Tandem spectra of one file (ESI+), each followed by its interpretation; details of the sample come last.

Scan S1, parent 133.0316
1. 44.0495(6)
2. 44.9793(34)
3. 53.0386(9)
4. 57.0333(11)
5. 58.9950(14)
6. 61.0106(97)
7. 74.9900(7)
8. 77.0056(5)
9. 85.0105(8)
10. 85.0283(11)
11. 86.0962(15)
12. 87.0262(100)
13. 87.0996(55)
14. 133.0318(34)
Precursor loses CH2O2 to 87.0262, CH4S to 85.0283. By mass alone: 85.0283 C4H5O2+, 57.0333 C3H5O+, 53.0386 C4H5+. tR 433 s. CE 50.

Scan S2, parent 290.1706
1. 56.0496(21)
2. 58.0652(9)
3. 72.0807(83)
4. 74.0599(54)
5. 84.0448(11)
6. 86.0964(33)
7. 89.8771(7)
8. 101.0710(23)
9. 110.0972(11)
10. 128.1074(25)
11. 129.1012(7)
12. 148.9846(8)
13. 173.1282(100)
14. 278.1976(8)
[M+H]+ of C12H23N3O5; a weak lead is Thr-Val-Ala, CC(NC(=O)C(NC(=O)C(N)C(C)O)C(C)C)C(=O)O or something close to it. tR 433 s. CE 50.
Peaks:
56.0496 C3H6N+
58.0652 C3H8N+
72.0807 C4H10N+
74.0599 C3H8NO+
84.0448 C4H6NO+
86.0964 C5H12N+
101.0710 C4H9N2O+
110.0972 C7H12N+
128.1074 C7H14NO+
129.1012 C6H13N2O+
173.1282 C8H17N2O2+
Ranked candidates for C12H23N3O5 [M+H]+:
Thr-Val-Ala, CC(NC(=O)C(NC(=O)C(N)C(C)O)C(C)C)C(=O)O (61%)
something else (39%)

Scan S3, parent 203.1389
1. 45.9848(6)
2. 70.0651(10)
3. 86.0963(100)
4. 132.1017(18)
Ion C9H19N2O3+, likely [M+H]+ of C9H18N2O3; structure open. Class: Carboxylic acids and derivatives. tR 433 s. CE 50.
Peaks:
70.0651 C4H8N+
86.0963 C5H12N+
132.1017 C6H14NO2+ (loss of C3H5NO)
Ranked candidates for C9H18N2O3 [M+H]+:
Ala-Ile, CCC(C)C(NC(=O)C(C)N)C(=O)O (30%)
Ala-Leu, CC(C)CC(NC(=O)C(C)N)C(=O)O (15%)
something else (55%)

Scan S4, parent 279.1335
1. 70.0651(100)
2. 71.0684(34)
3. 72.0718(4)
[M+H]+ of C14H18N2O4; probably prolyltyrosine, O=C(O)C(Cc1ccc(O)cc1)NC(=O)C1CCCN1 or a near isomer. Class: Carboxylic acids and derivatives. tR 433 s. CE 50.
Peaks:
70.0651 C4H8N+
Ranked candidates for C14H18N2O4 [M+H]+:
prolyltyrosine, O=C(O)C(Cc1ccc(O)cc1)NC(=O)C1CCCN1 (78%)
something else (22%)

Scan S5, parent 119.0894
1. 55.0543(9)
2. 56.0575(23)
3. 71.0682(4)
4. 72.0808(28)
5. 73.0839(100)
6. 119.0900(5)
Precursor loses CH2O2 to 73.0839. tR 434 s. CE 50.

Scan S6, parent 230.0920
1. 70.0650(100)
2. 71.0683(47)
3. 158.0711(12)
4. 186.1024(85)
Best ion formula, uncertain: C12H12N3O2+. The spectrum may be mixed. tR 434 s. CE 50.
Peaks:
70.0650 C4H8N+
158.0711 C9H8N3+ (loss of C3H4O2)
186.1024 C11H12N3+ (loss of CO2)

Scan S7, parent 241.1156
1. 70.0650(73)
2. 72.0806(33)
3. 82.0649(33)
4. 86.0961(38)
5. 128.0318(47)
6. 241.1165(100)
Ion C9H18N2NaO4+, likely [M+Na]+ of C9H18N2O4; structure open. Class: Carboxylic acids and derivatives. A better scan would help confirm this. tR 434 s. CE 50.
Peaks:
70.0650 C4H8N+
72.0806 C4H10N+
82.0649 C5H8N+
86.0961 C5H12N+
128.0318 C3H7NNaO3+
241.1165 C9H18N2NaO4+ precursor

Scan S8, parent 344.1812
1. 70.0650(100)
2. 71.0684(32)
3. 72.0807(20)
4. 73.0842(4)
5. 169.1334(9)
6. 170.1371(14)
[M+H]+ of C15H25N3O6; a weak lead is Pro-Val-Glu, CC(C)C(NC(=O)C1CCCN1)C(=O)NC(CCC(=O)O)C(=O)O or something close to it. tR 435 s. CE 50.
Peaks:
70.0650 C4H8N+
72.0807 C4H10N+
169.1334 C9H17N2O+
Ranked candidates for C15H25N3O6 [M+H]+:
Pro-Val-Glu, CC(C)C(NC(=O)C1CCCN1)C(=O)NC(CCC(=O)O)C(=O)O (70%)
something else (30%)

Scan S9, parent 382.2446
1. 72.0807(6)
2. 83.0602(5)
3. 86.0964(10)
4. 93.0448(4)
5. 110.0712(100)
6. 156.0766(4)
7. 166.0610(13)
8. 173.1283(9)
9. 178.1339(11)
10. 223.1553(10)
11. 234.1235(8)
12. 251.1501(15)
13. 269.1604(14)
[M+H]+ of C18H31N5O4; a weak lead is CCC(C)C(N)C(=O)NC(Cc1cnc[nH]1)C(=O)NC(CC(C)C)C(=O)O or something close to it. Class: Polypeptides. tR 435 s. CE 50.
Peaks:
72.0807 C4H10N+
83.0602 C4H7N2+
86.0964 C5H12N+
93.0448 C5H5N2+
110.0712 C5H8N3+
156.0766 C6H10N3O2+
166.0610 C7H8N3O2+
173.1283 C8H17N2O2+
178.1339 C10H16N3+
223.1553 C11H19N4O+
234.1235 C12H16N3O2+
251.1501 C12H19N4O2+
269.1604 C12H21N4O3+
Ranked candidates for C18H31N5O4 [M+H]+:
CC(C)CC(N)C(=O)NC(Cc1cnc[nH]1)C(=O)NC(CC(C)C)C(=O)O (15%)
CCC(C)C(NC(=O)C(Cc1cnc[nH]1)NC(=O)C(N)CC(C)C)C(=O)O (9%)
CCC(C)C(N)C(=O)NC(Cc1cnc[nH]1)C(=O)NC(CC(C)C)C(=O)O (5%)
CCC(C)C(N)C(=O)NC(Cc1cnc[nH]1)C(=O)NC(C(=O)O)C(C)CC (4%)
something else (67%)

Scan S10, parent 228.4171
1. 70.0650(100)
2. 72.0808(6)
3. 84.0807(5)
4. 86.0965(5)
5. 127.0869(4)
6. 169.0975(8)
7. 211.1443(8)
No annotation. tR 435 s. CE 50.

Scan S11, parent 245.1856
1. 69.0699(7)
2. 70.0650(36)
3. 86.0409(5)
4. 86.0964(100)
[M+H]+ of C12H24N2O3; a weak lead is H-Leu-Ile-OH, CCC(C)C(NC(=O)C(N)CC(C)C)C(=O)O or something close to it. Class: Carboxylic acids and derivatives. tR 435 s. CE 50.
Peaks:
69.0699 C5H9+
70.0650 C4H8N+
86.0964 C5H12N+

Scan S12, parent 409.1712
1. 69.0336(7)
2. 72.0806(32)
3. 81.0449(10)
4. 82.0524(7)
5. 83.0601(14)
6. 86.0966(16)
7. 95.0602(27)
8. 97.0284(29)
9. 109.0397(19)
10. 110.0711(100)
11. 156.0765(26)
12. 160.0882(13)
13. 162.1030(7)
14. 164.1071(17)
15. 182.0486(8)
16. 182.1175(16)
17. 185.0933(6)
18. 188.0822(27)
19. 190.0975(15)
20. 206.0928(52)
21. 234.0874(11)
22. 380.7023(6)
Precursor loses C8H13NO5 to 206.0928. Candidate ion formulas, none certain: C18H25N4O7+ (94% of fragment height). The first would be C18H24N4O7 as [M+H]+. Under C18H25N4O7+: assigned ions: 234.0874 C11H12N3O3+, 206.0928 C10H12N3O2+, 190.0975 C10H12N3O+, 188.0822 C10H10N3O+, 182.1175 C10H16NO2+, 164.1071 C10H14NO+, 162.1030 C9H12N3+, 156.0765 C6H10N3O2+, 110.0711 C5H8N3+, 109.0397 C5H5N2O+, 97.0284 C5H5O2+, 95.0602 C5H7N2+, 86.0966 C5H12N+, 83.0601 C4H7N2+, 81.0449 C4H5N2+, 72.0806 C4H10N+, 69.0336 C4H5O+. tR 436 s. CE 50.

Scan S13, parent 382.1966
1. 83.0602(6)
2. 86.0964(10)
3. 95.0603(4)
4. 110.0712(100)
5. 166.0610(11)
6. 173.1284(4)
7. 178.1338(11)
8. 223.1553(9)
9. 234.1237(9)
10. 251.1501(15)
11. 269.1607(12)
[M+H]+ of C18H27N3O6; a weak lead is Thr-Val-Tyr, CC(C)C(NC(=O)C(N)C(C)O)C(=O)NC(Cc1ccc(O)cc1)C(=O)O or something close to it. The spectrum may be mixed. tR 436 s. CE 50.
Peaks:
83.0602 C4H7N2+
86.0964 C5H12N+
95.0603 C5H7N2+
110.0712 C5H8N3+
166.0610 C7H8N3O2+
173.1284 C8H17N2O2+
178.1338 C10H16N3+
234.1237 C12H16N3O2+
Ranked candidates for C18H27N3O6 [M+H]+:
Thr-Val-Tyr, CC(C)C(NC(=O)C(N)C(C)O)C(=O)NC(Cc1ccc(O)cc1)C(=O)O (36%)
something else (64%)

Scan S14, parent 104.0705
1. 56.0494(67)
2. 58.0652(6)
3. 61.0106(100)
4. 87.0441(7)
Ion C4H10NO2+, likely [M+H]+ of C4H9NO2; structure open. Some main peaks are unassigned, so the spectrum may be mixed. tR 436 s. CE 50.

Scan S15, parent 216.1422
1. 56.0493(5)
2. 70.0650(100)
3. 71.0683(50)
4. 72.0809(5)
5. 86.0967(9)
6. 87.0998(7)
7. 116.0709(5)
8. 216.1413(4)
[M+H]+ of C10H18N2O3; probably H-Pro-Val-OH, CC(C)C(NC(=O)C1CCCN1)C(=O)O or a near isomer. Class: Carboxylic acids and derivatives. What was isolated is the M+1 isotope of that ion. tR 437 s. CE 50.

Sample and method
Organism: Escherichia coli
Mass spectrometer: Thermo Orbitrap Exploris 240
Time: 2 h
Material: culture supernatant
Dose: 4x MIC
Strain: clinical isolate
Dataset: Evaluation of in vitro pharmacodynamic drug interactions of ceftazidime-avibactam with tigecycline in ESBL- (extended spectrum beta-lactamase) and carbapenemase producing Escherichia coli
